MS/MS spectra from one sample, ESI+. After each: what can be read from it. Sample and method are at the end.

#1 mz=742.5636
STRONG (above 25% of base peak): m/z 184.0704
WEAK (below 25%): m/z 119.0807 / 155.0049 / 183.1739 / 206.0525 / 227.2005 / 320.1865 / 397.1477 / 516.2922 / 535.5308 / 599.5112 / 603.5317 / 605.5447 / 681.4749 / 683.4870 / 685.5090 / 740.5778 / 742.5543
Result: Tentative composition C42H79NO7P+. The selected precursor is its M+2 isotope peak. Observed at 11.4 min.

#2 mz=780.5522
STRONG (above 25% of base peak): m/z 146.9770 / 184.0699 / 597.4819 / 598.4926 / 599.4964 / 721.4795 [C39H71NaO8P+ (C3H9N lost)] / 723.4896 [C39H73NaO8P+ (C3H7N lost)] / 780.5526 [C42H80NNaO8P+ (precursor)]
WEAK (below 25%): m/z 164.0023 / 193.1155 / 361.2793 / 387.2888 [C25H39O3+] / 393.1460 / 422.2448 / 575.5054 [C40H65NO+•] / 577.5125 [C35H70NaO4+] / 600.5019 / 722.4799
Result: Tentative composition C42H80NNaO8P+. This scan alone may not settle the call. Confidence 0.74. Observed at 11.4 min.

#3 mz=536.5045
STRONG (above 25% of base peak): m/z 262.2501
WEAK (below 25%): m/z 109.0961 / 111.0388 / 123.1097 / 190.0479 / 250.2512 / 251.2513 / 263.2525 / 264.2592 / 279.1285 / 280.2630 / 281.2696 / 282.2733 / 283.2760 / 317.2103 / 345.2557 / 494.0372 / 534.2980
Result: The ion is C34H66NO3+. This scan alone may not settle the call. Some main peaks are unassigned, so the spectrum may be mixed. Observed at 11.4 min.

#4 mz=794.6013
STRONG (above 25% of base peak): m/z 184.0725
WEAK (below 25%): m/z 123.0399 / 146.9781 / 223.1004 / 273.1367 / 531.2777 / 540.4877 / 603.5400 / 605.5516 / 611.5537 / 669.4966 / 728.5551 [C41H79NO7P+ (C5H6 lost)] / 733.5122 / 734.5681 / 735.5348 / 736.5214 / 792.5749 / 794.6113 [C46H85NO7P+ (precursor)]
Result: Tentatively the lipid PC O-38:5 (C46H84NO7P, [M+H]+). Confidence 0.58. Observed at 11.5 min.

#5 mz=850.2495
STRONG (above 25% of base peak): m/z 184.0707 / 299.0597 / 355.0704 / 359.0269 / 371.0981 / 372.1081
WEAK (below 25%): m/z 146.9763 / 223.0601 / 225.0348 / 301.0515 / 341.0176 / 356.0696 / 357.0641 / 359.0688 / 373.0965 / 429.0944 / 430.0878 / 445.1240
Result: Reads as siloxane background ion. This scan alone may not settle the call. Confidence 0.93. Observed at 11.5 min.

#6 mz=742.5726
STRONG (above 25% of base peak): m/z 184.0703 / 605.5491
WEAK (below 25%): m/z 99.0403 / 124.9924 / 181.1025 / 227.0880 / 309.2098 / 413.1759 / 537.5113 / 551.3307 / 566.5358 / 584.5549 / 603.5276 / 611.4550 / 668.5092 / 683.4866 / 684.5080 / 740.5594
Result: Tentative composition C42H81NO7P+. Observed at 11.5 min.

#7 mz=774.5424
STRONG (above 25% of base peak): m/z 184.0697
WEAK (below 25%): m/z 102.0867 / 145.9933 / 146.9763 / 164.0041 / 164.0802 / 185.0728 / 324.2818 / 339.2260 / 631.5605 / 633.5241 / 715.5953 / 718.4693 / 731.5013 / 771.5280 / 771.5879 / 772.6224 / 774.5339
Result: Tentative composition C45H77NO7P+. Observed at 11.6 min.

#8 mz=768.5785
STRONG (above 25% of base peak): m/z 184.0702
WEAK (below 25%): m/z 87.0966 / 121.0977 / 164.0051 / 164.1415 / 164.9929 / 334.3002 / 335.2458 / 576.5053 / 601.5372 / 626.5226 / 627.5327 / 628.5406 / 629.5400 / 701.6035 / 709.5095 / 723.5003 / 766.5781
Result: Tentative composition C44H81NO7P+. The selected precursor is its M+2 isotope peak. Observed at 11.6 min.

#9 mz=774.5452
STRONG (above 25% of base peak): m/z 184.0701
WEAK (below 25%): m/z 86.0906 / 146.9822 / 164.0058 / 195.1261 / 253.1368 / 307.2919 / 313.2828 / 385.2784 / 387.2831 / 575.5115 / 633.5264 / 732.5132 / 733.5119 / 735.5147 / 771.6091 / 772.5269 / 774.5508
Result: Tentative composition C45H77NO7P+. This scan alone may not settle the call. Observed at 11.6 min.

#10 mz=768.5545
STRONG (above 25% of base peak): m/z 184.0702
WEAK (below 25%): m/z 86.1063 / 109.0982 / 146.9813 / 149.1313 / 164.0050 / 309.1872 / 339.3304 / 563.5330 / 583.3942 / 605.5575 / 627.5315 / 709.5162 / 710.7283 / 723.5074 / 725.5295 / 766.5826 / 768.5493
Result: Tentative composition C43H79NO8P+. Observed at 11.9 min.

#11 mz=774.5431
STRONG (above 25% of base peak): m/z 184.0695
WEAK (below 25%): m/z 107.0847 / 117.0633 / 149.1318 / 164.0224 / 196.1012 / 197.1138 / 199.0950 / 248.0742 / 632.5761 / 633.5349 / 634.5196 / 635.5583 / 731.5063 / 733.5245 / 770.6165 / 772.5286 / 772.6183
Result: Tentative composition C45H77NO7P+. Observed at 12.0 min.

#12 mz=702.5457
STRONG (above 25% of base peak): m/z 184.0727
WEAK (below 25%): m/z 123.0381 / 135.0395 / 135.1080 / 141.1251 / 163.1510 / 175.1364 / 186.0717 / 189.0881 / 228.1589 [C12H22NO3+] / 313.6980 / 333.1945 / 339.2901 [C21H39O3+] / 339.3346 / 562.3453 / 638.5043 / 645.3661 / 645.4631
Result: Tentative composition C39H77NO7P+. Likely class: Glycerophospholipids. This scan alone may not settle the call. Confidence 0.89. Observed at 12.1 min.

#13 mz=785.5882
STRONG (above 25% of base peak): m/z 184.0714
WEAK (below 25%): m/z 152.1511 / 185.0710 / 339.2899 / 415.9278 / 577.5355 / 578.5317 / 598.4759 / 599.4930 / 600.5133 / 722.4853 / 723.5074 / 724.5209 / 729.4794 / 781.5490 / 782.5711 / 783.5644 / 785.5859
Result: Tentative composition C44H83NO8P+. The selected precursor is its M+1 isotope peak. Observed at 12.4 min.

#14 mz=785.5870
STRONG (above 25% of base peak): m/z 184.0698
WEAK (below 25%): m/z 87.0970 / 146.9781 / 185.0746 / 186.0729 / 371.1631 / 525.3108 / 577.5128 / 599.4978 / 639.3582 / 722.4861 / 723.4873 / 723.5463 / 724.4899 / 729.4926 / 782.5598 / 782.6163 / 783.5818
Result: Tentative composition C44H83NO8P+. The selected precursor is its M+1 isotope peak. Observed at 12.9 min.

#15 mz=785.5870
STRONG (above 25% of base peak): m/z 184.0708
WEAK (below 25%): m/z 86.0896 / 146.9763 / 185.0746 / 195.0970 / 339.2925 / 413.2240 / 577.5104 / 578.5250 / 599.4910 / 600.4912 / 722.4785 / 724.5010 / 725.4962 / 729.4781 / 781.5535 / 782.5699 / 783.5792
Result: The ion is C44H83NO8P+. The selected precursor is its M+1 isotope peak. Observed at 13.0 min.

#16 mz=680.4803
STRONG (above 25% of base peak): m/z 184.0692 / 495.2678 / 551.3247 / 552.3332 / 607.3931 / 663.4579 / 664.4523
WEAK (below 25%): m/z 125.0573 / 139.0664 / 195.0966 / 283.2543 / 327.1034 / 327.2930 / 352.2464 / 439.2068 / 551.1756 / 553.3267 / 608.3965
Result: Tentative composition C42H67NO4P+. This scan alone may not settle the call. Observed at 13.1 min.

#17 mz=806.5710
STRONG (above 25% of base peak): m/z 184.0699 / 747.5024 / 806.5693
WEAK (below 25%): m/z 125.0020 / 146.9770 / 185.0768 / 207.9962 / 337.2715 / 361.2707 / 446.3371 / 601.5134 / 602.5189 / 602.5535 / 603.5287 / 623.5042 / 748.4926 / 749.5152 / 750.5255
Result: The ion is C46H81NO8P+. This scan alone may not settle the call. Observed at 13.2 min.

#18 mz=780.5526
STRONG (above 25% of base peak): m/z 146.9778 / 184.0710 / 597.4869 [C39H65O4+] / 599.5001 / 721.4861 / 723.4960 / 780.5521 [C42H80NNaO8P+ (precursor)]
WEAK (below 25%): m/z 339.2841 / 361.2775 / 389.3000 [C23H42NaO3+] / 441.2415 / 575.5074 [C40H65NO+•] / 577.5229 [C40H67NO+•] / 598.4889 / 600.5016 / 722.4796 / 735.5355 / 778.5789
Result: Tentative composition C42H80NNaO8P+. Likely class: Glycerophospholipids. Confidence 0.62. Observed at 13.2 min.

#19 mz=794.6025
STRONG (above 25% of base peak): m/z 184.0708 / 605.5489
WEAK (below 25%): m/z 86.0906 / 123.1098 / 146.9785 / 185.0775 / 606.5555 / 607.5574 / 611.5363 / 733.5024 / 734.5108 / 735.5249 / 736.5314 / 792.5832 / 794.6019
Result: Tentative composition C46H85NO7P+. This scan alone may not settle the call. Observed at 13.2 min.

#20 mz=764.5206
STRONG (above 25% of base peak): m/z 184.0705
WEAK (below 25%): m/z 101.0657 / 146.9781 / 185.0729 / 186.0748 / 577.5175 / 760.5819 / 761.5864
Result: The ion is C43H75NO8P+. This scan alone may not settle the call. Observed at 13.3 min.

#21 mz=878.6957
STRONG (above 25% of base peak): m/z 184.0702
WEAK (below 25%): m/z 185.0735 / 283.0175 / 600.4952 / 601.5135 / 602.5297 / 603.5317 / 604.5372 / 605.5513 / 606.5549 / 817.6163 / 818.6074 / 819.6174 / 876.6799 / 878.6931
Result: Tentative composition C52H97NO7P+. This scan alone may not settle the call. Observed at 13.3 min.

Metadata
Organism: Homo sapiens
MS platform: maXis
Study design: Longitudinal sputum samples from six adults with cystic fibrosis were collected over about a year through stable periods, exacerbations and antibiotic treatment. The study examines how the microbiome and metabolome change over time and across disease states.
Run details: method: Bruker maXis Impact II, C18 reversed-phase LC-MS/MS; material: sputum; clinical group: cystic fibrosis; extract: ethyl acetate and methanol
Data set: Longitudinal CF Sputum Samples
Tags: Cystic Fibrosis
